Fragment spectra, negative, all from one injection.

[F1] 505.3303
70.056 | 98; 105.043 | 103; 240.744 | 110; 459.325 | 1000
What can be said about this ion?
Ion formula probably C33H45O4-. A better scan would help confirm this. Elutes at 234 s. Energy setting: 35.
Peaks: m/z 459.325 C32H43O2- loss of CH2O2

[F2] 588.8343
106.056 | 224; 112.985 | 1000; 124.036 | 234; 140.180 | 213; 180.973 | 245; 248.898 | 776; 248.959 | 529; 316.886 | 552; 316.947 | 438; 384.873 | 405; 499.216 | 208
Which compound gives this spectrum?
Likely inorganic or metal-containing ion. The spectrum may be mixed. Elutes at 229 s. Energy setting: 35.

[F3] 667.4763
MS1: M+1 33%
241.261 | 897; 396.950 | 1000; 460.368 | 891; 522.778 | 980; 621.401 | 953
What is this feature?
The ion is C36H66F3O7-. This ion alone may not settle the call. Some main peaks are unassigned, so the spectrum may be mixed. Elutes at 227 s. Energy setting: 35.

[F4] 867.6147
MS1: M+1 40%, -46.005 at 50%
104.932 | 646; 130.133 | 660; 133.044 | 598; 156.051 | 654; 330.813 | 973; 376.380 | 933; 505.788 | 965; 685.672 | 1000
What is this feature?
Ion formula probably C49H87O12-. This ion alone may not settle the call. Some main peaks are unassigned, so the spectrum may be mixed. Elutes at 232 s. Energy setting: 35.

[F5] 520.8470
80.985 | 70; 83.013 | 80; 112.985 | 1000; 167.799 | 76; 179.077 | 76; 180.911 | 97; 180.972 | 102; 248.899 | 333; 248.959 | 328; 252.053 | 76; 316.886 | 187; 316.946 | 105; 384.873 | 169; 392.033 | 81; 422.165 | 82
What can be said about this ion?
Likely inorganic or metal-containing ion. The spectrum may be mixed. Elutes at 232 s. Energy setting: 35.

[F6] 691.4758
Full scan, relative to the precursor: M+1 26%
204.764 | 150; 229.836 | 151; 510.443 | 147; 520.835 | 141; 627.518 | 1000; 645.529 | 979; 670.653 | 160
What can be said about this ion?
Ion formula probably C38H68NaO9-. This ion alone may not settle the call. Some main peaks are unassigned, so the spectrum may be mixed. Elutes at 234 s. Energy setting: 35.

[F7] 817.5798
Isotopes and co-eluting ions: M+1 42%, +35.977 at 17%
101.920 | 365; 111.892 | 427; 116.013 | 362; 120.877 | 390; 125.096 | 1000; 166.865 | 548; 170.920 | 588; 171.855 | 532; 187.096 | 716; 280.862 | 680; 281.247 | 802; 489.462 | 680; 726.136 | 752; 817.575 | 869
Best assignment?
The ion is C48H81O10-. A better scan would help confirm this. Some main peaks are unassigned, so the spectrum may be mixed. Elutes at 227 s. Energy setting: 35.

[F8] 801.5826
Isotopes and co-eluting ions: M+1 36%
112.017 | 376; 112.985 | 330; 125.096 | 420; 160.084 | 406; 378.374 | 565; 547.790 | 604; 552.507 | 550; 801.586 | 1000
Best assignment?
Ion formula probably C48H81O9-. A better scan would help confirm this. Elutes at 232 s. Energy setting: 35.

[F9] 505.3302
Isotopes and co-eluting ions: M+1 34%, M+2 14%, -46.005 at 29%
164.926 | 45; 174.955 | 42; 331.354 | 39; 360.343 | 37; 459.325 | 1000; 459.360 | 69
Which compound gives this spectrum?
Ion formula probably C33H45O4-. A better scan would help confirm this. Elutes at 228 s. Energy setting: 35.
Peaks: m/z 459.325 C32H43O2- loss of CH2O2

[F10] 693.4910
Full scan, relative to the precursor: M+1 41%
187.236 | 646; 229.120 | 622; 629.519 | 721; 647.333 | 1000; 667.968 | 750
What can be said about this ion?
Ion formula probably C38H68F3O7-. This ion alone may not settle the call. Some main peaks are unassigned, so the spectrum may be mixed. Elutes at 229 s. Energy setting: 35.

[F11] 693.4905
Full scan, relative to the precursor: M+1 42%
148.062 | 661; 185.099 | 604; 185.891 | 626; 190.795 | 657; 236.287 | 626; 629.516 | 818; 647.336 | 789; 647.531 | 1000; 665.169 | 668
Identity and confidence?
Ion formula probably C38H68F3O7-. This ion alone may not settle the call. Some main peaks are unassigned, so the spectrum may be mixed. Elutes at 232 s. Energy setting: 35.

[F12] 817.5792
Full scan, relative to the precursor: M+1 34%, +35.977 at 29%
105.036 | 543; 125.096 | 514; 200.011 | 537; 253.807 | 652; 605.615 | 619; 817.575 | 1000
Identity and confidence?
The ion is C48H81O10-. A better scan would help confirm this. Elutes at 230 s. Energy setting: 35.

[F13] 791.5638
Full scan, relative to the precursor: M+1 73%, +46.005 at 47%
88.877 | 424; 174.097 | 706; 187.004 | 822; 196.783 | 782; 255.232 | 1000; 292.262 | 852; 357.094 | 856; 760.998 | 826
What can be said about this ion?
The ion is C46H79O10-. A better scan would help confirm this. Some main peaks are unassigned, so the spectrum may be mixed. Elutes at 226 s. Energy setting: 35.

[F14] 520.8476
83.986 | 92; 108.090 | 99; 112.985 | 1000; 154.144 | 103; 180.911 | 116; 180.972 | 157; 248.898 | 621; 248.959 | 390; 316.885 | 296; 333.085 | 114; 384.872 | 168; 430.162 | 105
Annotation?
Likely inorganic or metal-containing ion. The spectrum may be mixed. Elutes at 227 s. Energy setting: 35.

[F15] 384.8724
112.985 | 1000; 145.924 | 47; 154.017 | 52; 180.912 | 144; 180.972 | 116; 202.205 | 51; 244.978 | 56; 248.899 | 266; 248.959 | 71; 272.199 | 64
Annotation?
Likely inorganic or metal-containing ion. The spectrum may be mixed. Elutes at 229 s. Energy setting: 35.

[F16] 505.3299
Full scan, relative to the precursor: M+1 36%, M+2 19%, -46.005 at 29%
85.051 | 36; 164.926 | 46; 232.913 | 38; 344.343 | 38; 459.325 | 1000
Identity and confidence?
Ion formula probably C33H45O4-. A better scan would help confirm this. Elutes at 232 s. Energy setting: 35.
Peaks: m/z 459.325 C32H43O2- loss of CH2O2

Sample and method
Sample origin: Homo sapiens
Mass spectrometer: Obitrap ID-X Tribrid
Study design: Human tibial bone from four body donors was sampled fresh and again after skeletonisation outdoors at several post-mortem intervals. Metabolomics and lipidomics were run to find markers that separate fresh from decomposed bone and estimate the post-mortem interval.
Sample metadata: method: HILIC, negative ESI, metabolomics; decomposition stage: Fresh; time: 2-10 days (fresh, pre-placement); clinical group: deceased body donor; material: tibial bone
Title: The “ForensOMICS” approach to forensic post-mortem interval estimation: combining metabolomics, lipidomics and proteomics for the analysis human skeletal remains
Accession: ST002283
